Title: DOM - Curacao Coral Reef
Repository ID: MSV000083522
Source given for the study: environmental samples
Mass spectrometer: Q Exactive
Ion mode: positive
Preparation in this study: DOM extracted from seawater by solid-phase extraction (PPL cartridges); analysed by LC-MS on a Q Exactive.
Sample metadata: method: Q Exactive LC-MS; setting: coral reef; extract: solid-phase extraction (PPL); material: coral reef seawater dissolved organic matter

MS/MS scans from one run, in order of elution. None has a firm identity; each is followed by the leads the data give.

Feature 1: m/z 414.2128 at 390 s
	89.0598|60 <C4H9O2+>
	259.1330|39
	273.1487|40 <C17H21O3+>
	301.1434|64 <C18H21O4+>
	319.1176|46 <C17H19O6+ (loss of C3H13NO2)>
	319.1544|58 <C18H23O5+ (loss of C2H9NO3)>
	329.1388|40 <C19H21O5+ (loss of CH11NO3)>
	333.1700|55 <C19H25O5+ (loss of CH7NO3)>
	347.1493|44 <C19H23O6+ (loss of CH9NO2)>
	351.1804|36 <C19H27O6+ (loss of CH5NO2)>
	361.1649|55 <C20H25O6+ (loss of 2 H2O + NH3)>
	365.1624|37
	379.1769|100
	397.1924|41
Result: C20H32NO8+; most likely C20H28O8 as [M+NH4]+. No structure assigned.

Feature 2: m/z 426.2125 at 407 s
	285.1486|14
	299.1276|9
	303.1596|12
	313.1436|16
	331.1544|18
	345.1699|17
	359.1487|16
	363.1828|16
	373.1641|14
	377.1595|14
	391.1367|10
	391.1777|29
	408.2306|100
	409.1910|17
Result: C21H32NO8+; most likely C21H28O8 as [M+NH4]+. No structure assigned.

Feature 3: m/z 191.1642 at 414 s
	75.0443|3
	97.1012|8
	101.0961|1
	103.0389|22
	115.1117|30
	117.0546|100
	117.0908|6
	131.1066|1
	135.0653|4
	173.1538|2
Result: Best ion formula, uncertain: C10H23O3+. Some main peaks are unassigned, so the spectrum may be mixed.

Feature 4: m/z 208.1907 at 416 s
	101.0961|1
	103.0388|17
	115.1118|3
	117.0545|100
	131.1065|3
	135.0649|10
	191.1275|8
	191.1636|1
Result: Best ion formula, uncertain: C10H26NO3+. This scan alone may not settle the call. Some main peaks are unassigned, so the spectrum may be mixed.

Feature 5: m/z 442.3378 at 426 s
	89.0598|4
	99.0441|9 <C5H7O2+>
	99.0804|5 <C6H11O+>
	101.0962|3
	115.0755|14 <C6H11O2+>
	117.0548|5 <C5H9O3+>
	117.0910|100 <C6H13O2+>
	131.0705|4 <C6H11O3+>
	175.1329|44 <C9H19O3+>
	233.1749|13 <C12H25O4+>
	291.2169|3
	375.1440|3
	407.1647|3
	425.3103|11 <C21H45O8+ (loss of NH3)>
Result: [M+NH4]+ of C21H44O8, probably PPG (7), CC(O)COC(C)COC(C)COC(C)COC(C)COC(C)COC(C)CO. Likely class: Organooxygen compounds.
Chance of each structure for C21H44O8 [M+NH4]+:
  PPG (7), CC(O)COC(C)COC(C)COC(C)COC(C)COC(C)COC(C)CO, p=73%
  CC(O)COCC(C)OCC(C)OCC(C)OCC(C)OCC(C)OCC(C)O, p=4%
  other, p=23%

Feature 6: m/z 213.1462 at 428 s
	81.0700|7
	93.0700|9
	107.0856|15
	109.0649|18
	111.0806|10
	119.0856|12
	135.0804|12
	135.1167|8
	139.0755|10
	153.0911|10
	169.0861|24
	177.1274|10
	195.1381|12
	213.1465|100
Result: Best ion formula, uncertain: C10H22NaO3+. This ion alone may not settle the call.

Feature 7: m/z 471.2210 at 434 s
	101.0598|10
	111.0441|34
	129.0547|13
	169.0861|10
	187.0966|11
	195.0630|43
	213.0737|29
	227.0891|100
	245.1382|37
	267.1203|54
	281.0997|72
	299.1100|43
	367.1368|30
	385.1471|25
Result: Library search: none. Ranked ion formulas (unconfirmed): C21H36NaO10+ 0.25. Low-mass fragments fit 169.0861 C9H13O3+, 129.0547 C6H9O3+, 111.0441 C6H7O2+, 101.0598 C5H9O2+.

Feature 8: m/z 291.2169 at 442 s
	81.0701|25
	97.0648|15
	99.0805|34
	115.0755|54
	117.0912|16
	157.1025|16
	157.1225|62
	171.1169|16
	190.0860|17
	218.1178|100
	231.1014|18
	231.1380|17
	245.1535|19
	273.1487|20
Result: Best ion formula, uncertain: C15H31O5+. This scan alone may not settle the call.

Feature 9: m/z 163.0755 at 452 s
	77.0387|1
	79.0544|1
	89.0598|1
	91.0543|1
	95.0492|5 <C6H7O+ (loss of C4H4O)>
	105.0335|100 <C7H5O+ (loss of C3H6O)>
	133.0283|6 <C8H5O2+ (loss of C2H6)>
	135.0440|5 <C8H7O2+ (loss of C2H4)>
	145.0648|3
	163.0753|29 <C10H11O2+ precursor>
Result: The ion is C10H11O2+. This scan alone may not settle the call.

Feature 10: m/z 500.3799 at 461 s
	97.0648|4 <C6H9O+>
	99.0805|6 <C6H11O+>
	101.0962|4 <C6H13O+>
	109.0650|4
	115.0755|12 <C6H11O2+>
	117.0911|100 <C6H13O2+>
	123.0804|4
	135.0807|5 <C9H11O+>
	175.1331|37 <C9H19O3+>
	233.1749|11 <C12H25O4+>
	355.1539|4
	415.1724|4
	433.1885|4
	483.3522|6 <C24H51O9+ (loss of NH3)>
Result: [M+NH4]+ of C24H50O9, probably PPG (8), CC(O)COC(C)COC(C)COC(C)COC(C)COC(C)COC(C)COC(C)CO. Likely class: Organooxygen compounds.
Chance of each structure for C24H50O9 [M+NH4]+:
  PPG (8), CC(O)COC(C)COC(C)COC(C)COC(C)COC(C)COC(C)COC(C)CO, p=73%
  OCCCOCCCOCCCOCCCOCCCOCCCOCCCOCCCO, p=5%
  CC(O)COC(C)COC(C)COC(C)COCC(C)OCC(C)OCC(C)OCC(C)O, p=4%
  other, p=18%

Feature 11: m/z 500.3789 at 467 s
	97.0649|2
	99.0805|5 <C6H11O+>
	101.0963|5 <C6H13O+>
	115.0754|14 <C6H11O2+>
	117.0910|100 <C6H13O2+>
	131.0705|3
	157.1227|2
	175.1329|42 <C9H19O3+>
	192.1380|3
	233.1748|16 <C12H25O4+>
	291.2162|4
	309.2278|2
	447.3481|2
	483.3526|5 <C24H51O9+ (loss of NH3)>
Result: [M+NH4]+ of C24H50O9, probably PPG (8), CC(O)COC(C)COC(C)COC(C)COC(C)COC(C)COC(C)COC(C)CO. Likely class: Organooxygen compounds.
Chance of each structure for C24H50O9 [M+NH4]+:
  PPG (8), CC(O)COC(C)COC(C)COC(C)COC(C)COC(C)COC(C)COC(C)CO, p=77%
  OCCCOCCCOCCCOCCCOCCCOCCCOCCCOCCCO, p=5%
  CC(O)COC(C)COC(C)COC(C)COCC(C)OCC(C)OCC(C)OCC(C)O, p=4%
  other, p=14%

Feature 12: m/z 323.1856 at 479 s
	145.1011|60 <C11H13+>
	157.1011|44 <C12H13+>
	159.1167|46 <C12H15+>
	172.9554|37
	185.1323|73 <C14H17+>
	199.1479|52 <C15H19+>
	216.9818|100
	217.0860|35
	227.1429|82 <C16H19O+ (loss of C2H8O4)>
	231.1016|65
	245.1535|56 <C16H21O2+ (loss of C2H6O3)>
	255.1378|60 <C17H19O2+ (loss of CH8O3)>
	273.1483|63 <C17H21O3+ (loss of CH6O2)>
	287.1641|46 <C18H23O3+ (loss of 2 H2O)>
Result: C18H27O5+; most likely C18H26O5 as [M+H]+. No structure assigned.

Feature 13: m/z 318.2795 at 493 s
	81.0700|2
	85.0650|2 <C5H9O+>
	91.0543|45 <C7H7+>
	95.0858|2 <C7H11+>
	109.1013|2 <C8H13+>
	136.0216|2
	173.0961|2
	191.1065|6
	223.1332|4
	226.2167|31 <C14H28NO+ (loss of C7H8)>
	237.1489|2
	251.1286|2
	269.1381|3
	318.2791|100 <C21H36NO+ precursor>
Result: C21H36NO+; most likely C21H36NO as [M]+. No structure assigned.
Chance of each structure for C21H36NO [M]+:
  CC(=O)CCCCCCCCCC[N+](C)(C)Cc1ccccc1 (in silico), p=18%
  other, p=82%

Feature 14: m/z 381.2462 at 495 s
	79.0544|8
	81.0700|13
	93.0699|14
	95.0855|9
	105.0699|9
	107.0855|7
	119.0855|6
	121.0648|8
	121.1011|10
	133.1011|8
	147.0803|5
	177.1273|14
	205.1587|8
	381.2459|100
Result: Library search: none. Ranked ion formulas (unconfirmed): C22H37O3S+ 0.55. If C22H37O3S+: main product ions: 205.1587 C14H21O+, 177.1273 C12H17O+, 147.0803 C10H11O+, 133.1011 C10H13+, 121.1011 C9H13+, 121.0648 C8H9O+, 119.0855 C9H11+, 107.0855 C8H11+, 105.0699 C8H9+, 95.0855 C7H11+, 93.0699 C7H9+, 81.0700 C6H9+, 79.0544 C6H7+.

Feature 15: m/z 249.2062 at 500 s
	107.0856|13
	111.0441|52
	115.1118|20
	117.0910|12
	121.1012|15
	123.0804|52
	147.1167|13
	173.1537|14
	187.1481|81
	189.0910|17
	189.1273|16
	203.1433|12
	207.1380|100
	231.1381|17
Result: C13H29O4+; most likely C13H28O4 as [M+H]+. No structure assigned.

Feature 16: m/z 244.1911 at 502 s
	81.0700|13 <C6H9+>
	83.0857|15 <C6H11+>
	93.0700|11 <C7H9+>
	107.0856|12 <C8H11+>
	147.1169|13 <C11H15+ (loss of C2H11NO3)>
	148.1201|64
	149.1326|30 <C11H17+ (loss of C2H9NO3)>
	166.1308|53
	166.1590|21 <C11H20N+ (loss of C2H6O3)>
	167.1430|15 <C11H19O+ (loss of C2H7NO2)>
	176.1151|12
	194.1257|83
	212.1645|100 <C12H22NO2+ (loss of CH4O)>
	230.1469|40
Result: Best ion formula, uncertain: C13H26NO3+.

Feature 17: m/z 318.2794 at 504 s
	91.0543|41 <C7H7+>
	95.0855|3 <C7H11+>
	186.1498|2
	191.1070|5
	201.1274|4
	219.1380|10
	223.1327|4
	226.2166|27 <C14H28NO+ (loss of C7H8)>
	233.1532|4
	237.1479|3
	251.1645|4
	269.1385|3
	269.1744|5
	318.2791|100 <C21H36NO+ precursor>
Result: The ion is C21H36NO+. This scan alone may not settle the call.

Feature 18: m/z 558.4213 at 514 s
	81.0702|5 <C6H9+>
	87.0440|4 <C4H7O2+>
	89.0601|5 <C4H9O2+>
	97.0648|6 <C6H9O+>
	99.0804|8 <C6H11O+>
	101.0959|5 <C6H13O+>
	115.0755|24 <C6H11O2+>
	117.0548|5 <C5H9O3+>
	117.0910|100 <C6H13O2+>
	133.1008|5 <C10H13+>
	145.1018|4
	175.1329|45 <C9H19O3+>
	219.1867|10
	233.1740|18 <C12H25O4+>
Result: [M+NH4]+ of C27H56O10; best candidate, uncertain: PPG (9), CC(O)COC(C)COC(C)COC(C)COC(C)COC(C)COC(C)COC(C)COC(C)CO. Likely class: Organooxygen compounds.
Chance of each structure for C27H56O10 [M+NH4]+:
  PPG (9), CC(O)COC(C)COC(C)COC(C)COC(C)COC(C)COC(C)COC(C)COC(C)CO, p=64%
  other, p=36%

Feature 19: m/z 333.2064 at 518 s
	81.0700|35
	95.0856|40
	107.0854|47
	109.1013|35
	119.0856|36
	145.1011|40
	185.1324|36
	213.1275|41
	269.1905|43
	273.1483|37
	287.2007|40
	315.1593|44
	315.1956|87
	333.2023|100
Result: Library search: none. No confident formula. Mass differences fit H2O to 315.1956, CH2O2 to 287.2007, CH2O2 + H2O to 269.1905. Low-mass fragments fit 145.1011 C11H13+, 119.0856 C9H11+, 109.1013 C8H13+, 107.0854 C8H11+, 95.0856 C7H11+, 81.0700 C6H9+.

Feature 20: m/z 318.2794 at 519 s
	85.1013|3 <C6H13+>
	89.0597|2
	91.0543|45 <C7H7+>
	95.0854|2 <C7H11+>
	107.0854|2 <C8H11+>
	109.1012|2 <C8H13+>
	111.0438|2
	113.0960|7 <C7H13O+>
	153.0547|7
	183.1742|7 <C12H23O+>
	219.1377|2
	226.2166|29 <C14H28NO+ (loss of C7H8)>
	269.1389|4
	318.2791|100 <C21H36NO+ precursor>
Result: C21H36NO+; most likely C21H36NO as [M]+. No structure assigned. Likely class: Benzene and substituted derivatives.
Chance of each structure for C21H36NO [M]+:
  CCCCCCC(=O)CCCCC[N+](C)(C)Cc1ccccc1 (in silico), p=18%
  other, p=82%

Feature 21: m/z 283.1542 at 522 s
	109.1011|19 <C8H13+>
	121.1012|14 <C9H13+>
	125.0596|19 <C7H9O2+>
	145.1010|12 <C11H13+>
	155.0855|13 <C12H11+>
	167.0700|17 <C9H11O3+>
	173.0966|16 <C12H13O+>
	177.0909|14 <C11H13O2+>
	193.0591|14
	205.1221|13 <C13H17O2+ (loss of C2H6O3)>
	219.1384|33 <C14H19O2+ (loss of CH2O2 + H2O)>
	223.1328|100 <C13H19O3+ (loss of C2H4O2)>
	247.1696|19
	251.1279|48 <C14H19O4+ (loss of CH4O)>
Result: C15H23O5+; most likely C15H22O5 as [M+H]+. No structure assigned.
Chance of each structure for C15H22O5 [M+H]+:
  COC(=O)CCCCc1oc(CCC(=O)O)c(C)c1C (in silico), p=5%
  methyl 7-[5-(2-methoxy-2-oxoethyl)furan-2-yl]heptanoate, COC(=O)CCCCCCc1ccc(CC(=O)OC)o1, p=5%
  dimethyl 2-(3-oxo-2-pent-2-enylcyclopentyl)propanedioate, CCC=CCC1C(=O)CCC1C(C(=O)OC)C(=O)OC, p=5%
  CCCCC1=CCC(CCC(=O)OC)(C(=O)OC)C1=O, p=4%
  artemisinin, CC1CCC2C(C)C(=O)OC3OC4(C)CCC1C32OO4, p=4%
  other, p=77%

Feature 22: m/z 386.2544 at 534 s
	83.0491|4
	87.0442|35 <C4H7O2+>
	89.0597|3
	115.0866|3
	121.0648|32 <C8H9O+>
	133.0861|3
	163.0754|12 <C10H11O2+>
	177.1275|50 <C12H17O+ (*Cc1cc(C)c(O)c(C(C)(C)C)c1)>
	207.1017|100 <C12H15O3+>
	219.1389|4
	263.1644|21
	309.1245|4
	313.1646|14 <C16H25O6+ (*c1cc(CCC(=O)OCCOCCOCCO)cc(C)c1O)>
	337.1643|4
Result: [M+NH4]+ of C20H32O6, probably Cc1cc(CCC(=O)OCCOCCOCCO)cc(C(C)(C)C)c1O. Likely class: Benzene and substituted derivatives.
Chance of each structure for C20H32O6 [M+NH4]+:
  Cc1cc(CCC(=O)OCCOCCOCCO)cc(C(C)(C)C)c1O, p=78%
  other, p=22%

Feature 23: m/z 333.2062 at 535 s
	81.0701|100 <C6H9+>
	93.0701|48 <C7H9+>
	95.0856|96 <C7H11+>
	107.0858|66 <C8H11+>
	109.1011|69 <C8H13+>
	119.0858|44 <C9H11+>
	121.1012|51 <C9H13+>
	133.1012|57 <C10H13+>
	135.0806|40 <C9H11O+>
	135.1168|42 <C10H15+>
	159.1173|36 <C12H15+>
	171.1170|41 <C13H15+>
	279.2316|91
	315.1954|61 <C20H27O3+ (loss of H2O)>
Result: C20H29O4+; most likely C20H28O4 as [M+H]+. No structure assigned.
Chance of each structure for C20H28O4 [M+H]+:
  CC(C)(O)c1ccc2c(c1)C(O)CC1C(C)(C(=O)O)CCCC21C, p=27%
  CC(C)c1ccc2c(c1)C(OO)CC1C(C)(C(=O)O)CCCC21C, p=13%
  Gibberellin A12, C=C1CC23CC1CCC2C1(C)CCCC(C)(C(=O)O)C1C3C(=O)O, p=10%
  other, p=50%

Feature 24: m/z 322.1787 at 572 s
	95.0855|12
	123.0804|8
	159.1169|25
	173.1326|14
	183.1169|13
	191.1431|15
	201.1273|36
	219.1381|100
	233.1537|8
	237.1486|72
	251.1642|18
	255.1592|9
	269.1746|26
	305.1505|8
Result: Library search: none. No confident formula. Low-mass fragments fit 173.1326 C13H17+, 159.1169 C12H15+, 123.0804 C8H11O+, 95.0855 C7H11+.

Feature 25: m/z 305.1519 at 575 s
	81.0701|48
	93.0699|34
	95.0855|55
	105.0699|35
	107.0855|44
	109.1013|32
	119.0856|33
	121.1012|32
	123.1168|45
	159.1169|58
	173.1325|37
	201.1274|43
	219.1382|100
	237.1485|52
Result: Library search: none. No confident formula. Low-mass fragments fit 173.1325 C13H17+, 159.1169 C12H15+, 123.1168 C9H15+, 121.1012 C9H13+, 119.0856 C9H11+, 109.1013 C8H13+, 107.0855 C8H11+, 105.0699 C8H9+, 95.0855 C7H11+, 93.0699 C7H9+, 81.0701 C6H9+.

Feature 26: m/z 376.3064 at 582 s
	83.0857|15 <C6H11+>
	89.0598|26
	93.0700|13 <C7H9+>
	95.0856|30 <C7H11+>
	97.0649|8 <C6H9O+>
	107.0856|28 <C8H11+>
	109.1013|21 <C8H13+>
	121.1013|25 <C9H13+>
	133.0860|13
	135.1169|100 <C10H15+>
	149.1326|12 <C11H17+>
	151.0966|45 <C6H15O4+>
	153.1275|17 <C10H17O+>
	191.1795|31 <C14H23+>
Result: C20H42NO5+; most likely C20H38O5 as [M+NH4]+. No structure assigned.

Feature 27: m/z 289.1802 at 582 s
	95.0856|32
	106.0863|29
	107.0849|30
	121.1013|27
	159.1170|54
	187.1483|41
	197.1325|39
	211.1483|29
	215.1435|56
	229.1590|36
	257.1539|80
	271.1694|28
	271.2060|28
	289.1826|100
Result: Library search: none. No confident formula. Mass differences fit H2O to 271.1694, CH4O to 257.1539, C2H4O2 to 229.1590. Low-mass fragments fit 159.1170 C12H15+, 121.1013 C9H13+, 95.0856 C7H11+.

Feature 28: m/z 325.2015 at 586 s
	163.1119|11 <C11H15O+>
	181.1224|7 <C11H17O2+>
	191.1066|7 <C12H15O2+>
	209.1173|100 <C12H17O3+>
	237.1122|70 <C13H17O4+ (loss of C5H12O)>
	247.1694|7 <C16H23O2+ (loss of C2H6O3)>
	265.1801|22 <C16H25O3+ (loss of C2H4O2)>
	269.1384|13 <C14H21O5+ (loss of C4H8)>
	275.2006|24
	279.1957|19 <C17H27O3+ (loss of CH2O2)>
	293.1766|13
	307.1925|33
	307.2286|15
	325.2031|15 <C18H29O5+ precursor>
Result: C18H29O5+; most likely C18H28O5 as [M+H]+. No structure assigned.

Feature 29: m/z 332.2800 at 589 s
	83.0857|18 <C6H11+>
	91.0542|9 <C7H7+>
	93.0699|10 <C7H9+>
	95.0856|18 <C7H11+>
	107.0856|24 <C8H11+>
	109.1012|15 <C8H13+>
	111.0805|13 <C7H11O+>
	119.0855|9 <C9H11+>
	121.1013|22 <C9H13+>
	125.0962|11 <C8H13O+>
	135.1169|100 <C10H15+>
	153.1275|11 <C10H17O+>
	191.1795|33
	209.1903|10
Result: C18H38NO4+; most likely C18H34O4 as [M+NH4]+. No structure assigned.
Chance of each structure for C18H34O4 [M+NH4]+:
  CC(C)CC(C)(C#CC(C)(CC(C)C)OCCO)OCCO, p=29%
  other, p=71%
